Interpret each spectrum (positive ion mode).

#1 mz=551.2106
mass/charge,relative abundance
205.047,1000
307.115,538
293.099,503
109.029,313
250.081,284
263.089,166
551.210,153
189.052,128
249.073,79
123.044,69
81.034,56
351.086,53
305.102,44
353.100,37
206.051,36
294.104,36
By mass alone: 123.044 C7H7O2+, 109.029 C6H5O2+, 81.034 C5H5O+. No confident formula. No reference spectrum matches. Retention time: 1.8 min.

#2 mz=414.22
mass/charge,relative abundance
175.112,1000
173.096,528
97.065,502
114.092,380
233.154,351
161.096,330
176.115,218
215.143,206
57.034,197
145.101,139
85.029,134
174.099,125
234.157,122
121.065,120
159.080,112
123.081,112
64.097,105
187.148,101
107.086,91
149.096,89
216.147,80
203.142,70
By mass alone: 161.096 C11H13O+, 149.096 C10H13O+, 145.101 C11H13+, 123.081 C8H11O+, 121.065 C8H9O+, 114.092 C6H12NO+, 107.086 C8H11+, 97.065 C6H9O+, 85.029 C4H5O2+. No confident formula. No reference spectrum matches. Retention time: 1.8 min.

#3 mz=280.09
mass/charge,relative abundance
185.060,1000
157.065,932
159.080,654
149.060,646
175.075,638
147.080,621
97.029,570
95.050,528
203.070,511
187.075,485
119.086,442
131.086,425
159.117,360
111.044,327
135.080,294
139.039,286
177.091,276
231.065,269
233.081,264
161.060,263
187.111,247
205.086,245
Tentative composition C14H15O6+. What was isolated is the M+1 isotope of that ion. (p = 0.61). Retention time: 1.8 min.

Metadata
Organism or sample type: Euphorbiaceae
MS platform: Q-Exactive Plus
Preparation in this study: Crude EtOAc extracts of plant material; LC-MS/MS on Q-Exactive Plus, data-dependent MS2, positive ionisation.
Extract: ethyl acetate
Method: Q-Exactive Plus, ddMS2, positive mode
Material: plant crude extract
Setting: New Caledonia
Project: New Caledonian Euphorbiaceae part2
